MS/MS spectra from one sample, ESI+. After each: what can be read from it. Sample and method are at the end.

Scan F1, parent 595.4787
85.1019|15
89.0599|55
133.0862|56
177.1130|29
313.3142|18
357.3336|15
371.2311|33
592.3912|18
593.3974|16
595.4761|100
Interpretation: Best ion formula, uncertain: C32H67O9+. This scan alone may not settle the call. RT 463 s.

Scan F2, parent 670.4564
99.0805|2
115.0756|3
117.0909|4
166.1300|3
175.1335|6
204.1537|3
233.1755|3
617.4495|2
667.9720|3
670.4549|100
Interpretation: Low-mass fragments fit 117.0909 C6H13O2+, 115.0756 C6H11O2+, 99.0805 C6H11O+. No confident formula. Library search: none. RT 459 s.

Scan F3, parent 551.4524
85.1017|9 C6H13+
89.0599|55
133.0869|55
134.0854|14
177.1127|59
269.2930|10
327.2031|21 C14H31O8+
357.3326|15
549.3828|14
551.4542|100 precursor
Interpretation: C30H63O8+; most likely C30H62O8 as [M+H]+. No structure assigned. This scan alone may not settle the call. Confidence 0.87. RT 463 s.
Ranked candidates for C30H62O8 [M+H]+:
0.28 CCCCCCCCCCCCCCCCOCCOCCOCCOCCOCCOCCOCCO
0.72 none of these

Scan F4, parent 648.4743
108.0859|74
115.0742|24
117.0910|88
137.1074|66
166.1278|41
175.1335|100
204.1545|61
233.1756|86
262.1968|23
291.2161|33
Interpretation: Low-mass fragments fit 137.1074 C8H13N2+, 117.0910 C6H13O2+. No confident formula. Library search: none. RT 460 s.

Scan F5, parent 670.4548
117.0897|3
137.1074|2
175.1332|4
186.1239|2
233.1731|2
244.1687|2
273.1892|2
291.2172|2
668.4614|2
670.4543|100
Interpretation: Low-mass fragments fit 137.1074 C8H13N2+. No confident formula. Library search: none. RT 460 s.

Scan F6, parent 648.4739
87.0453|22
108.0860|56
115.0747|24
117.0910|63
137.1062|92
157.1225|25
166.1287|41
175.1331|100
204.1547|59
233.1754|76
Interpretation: Low-mass fragments fit 157.1225 C9H17O2+, 117.0910 C6H13O2+. No confident formula. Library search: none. RT 458 s.

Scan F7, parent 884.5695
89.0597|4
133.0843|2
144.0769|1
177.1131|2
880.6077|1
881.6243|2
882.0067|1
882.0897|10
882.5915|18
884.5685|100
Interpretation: Low-mass fragments fit 144.0769 C5H10N3O2+, 89.0597 C4H9O2+. Commonly read as 89.0597 (polyethylene glycol unit), though other structures fit. No confident formula. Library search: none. RT 466 s.

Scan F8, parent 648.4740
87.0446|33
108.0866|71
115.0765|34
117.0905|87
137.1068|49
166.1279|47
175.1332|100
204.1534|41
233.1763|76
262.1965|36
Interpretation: Low-mass fragments fit 137.1068 C8H13N2+, 87.0446 C4H7O2+. No confident formula. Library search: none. RT 458 s.
